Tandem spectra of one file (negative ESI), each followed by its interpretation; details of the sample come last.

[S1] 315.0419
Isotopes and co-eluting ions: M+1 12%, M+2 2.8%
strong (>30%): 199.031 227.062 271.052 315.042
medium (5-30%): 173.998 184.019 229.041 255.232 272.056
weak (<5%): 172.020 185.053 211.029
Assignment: Mass differences fit CO2 to 271.052, C3H2O3 to 229.041. Ranked ion formulas (unconfirmed): C10H11N4O6S- (82% of fragment height). If right, neutral C10H12N4O6S, [M-H]-. Assuming C10H11N4O6S-: fragment formulas: 271.052 C9H11N4O4S-, 229.041 C7H9N4O3S-, 227.062 C8H11N4O2S-, 184.019 C6H6N3O2S-, 173.998 C4H4N3O3S-. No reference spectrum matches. Eluted at 200 s.

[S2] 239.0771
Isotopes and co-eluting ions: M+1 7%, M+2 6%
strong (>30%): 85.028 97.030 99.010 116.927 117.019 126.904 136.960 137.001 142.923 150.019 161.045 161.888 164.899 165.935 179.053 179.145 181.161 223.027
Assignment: Mass differences fit C2H4O2 to 179.053. No confident formula. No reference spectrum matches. Eluted at 200 s.

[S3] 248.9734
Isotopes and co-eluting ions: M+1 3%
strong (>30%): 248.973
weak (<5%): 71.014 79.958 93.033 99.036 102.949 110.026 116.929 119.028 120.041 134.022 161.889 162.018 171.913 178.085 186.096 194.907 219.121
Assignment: Mass differences fit C5H8O4 to 116.929. No confident formula. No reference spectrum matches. Eluted at 201 s.

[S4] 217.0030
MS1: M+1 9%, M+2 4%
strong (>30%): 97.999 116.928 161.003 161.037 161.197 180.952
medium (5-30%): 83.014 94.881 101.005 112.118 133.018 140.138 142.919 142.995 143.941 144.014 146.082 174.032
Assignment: No confident formula. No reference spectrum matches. Eluted at 201 s.

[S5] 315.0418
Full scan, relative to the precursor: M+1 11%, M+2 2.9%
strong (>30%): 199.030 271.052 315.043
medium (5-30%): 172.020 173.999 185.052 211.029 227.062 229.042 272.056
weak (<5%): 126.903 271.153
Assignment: Mass differences fit CO2 to 271.052. Ranked ion formulas (unconfirmed): C10H11N4O6S- (79% of fragment height). If right, neutral C10H12N4O6S, [M-H]-. Assuming C10H11N4O6S-: assigned ions: 271.052 C9H11N4O4S-, 227.062 C8H11N4O2S-. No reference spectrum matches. Eluted at 201 s.

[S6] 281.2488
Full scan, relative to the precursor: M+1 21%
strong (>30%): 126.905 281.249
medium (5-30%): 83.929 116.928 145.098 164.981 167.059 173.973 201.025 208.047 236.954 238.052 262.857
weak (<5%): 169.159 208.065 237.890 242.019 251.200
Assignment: No confident formula. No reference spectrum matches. Eluted at 202 s.

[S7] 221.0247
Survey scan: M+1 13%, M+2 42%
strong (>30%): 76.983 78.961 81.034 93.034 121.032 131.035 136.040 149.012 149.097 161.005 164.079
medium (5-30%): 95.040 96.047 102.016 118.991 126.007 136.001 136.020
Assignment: Ranked ion formulas (unconfirmed): C9H6ClN4O- (45% of fragment height). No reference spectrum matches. Eluted at 202 s.

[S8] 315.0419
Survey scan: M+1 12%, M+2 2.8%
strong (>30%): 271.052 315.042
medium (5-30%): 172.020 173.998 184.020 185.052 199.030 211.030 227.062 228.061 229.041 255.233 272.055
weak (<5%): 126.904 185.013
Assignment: Mass differences fit CO2 to 271.052, C3H2O3 to 229.041. Ranked ion formulas (unconfirmed): C10H11N4O6S- (81% of fragment height). If right, neutral C10H12N4O6S, [M-H]-. Assuming C10H11N4O6S-: peaks explained: 271.052 C9H11N4O4S-, 229.041 C7H9N4O3S-, 228.061 C8H10N3O5-, 227.062 C8H11N4O2S-, 173.998 C4H4N3O3S-, 172.020 C5H6N3O2S-. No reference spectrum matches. Eluted at 203 s.

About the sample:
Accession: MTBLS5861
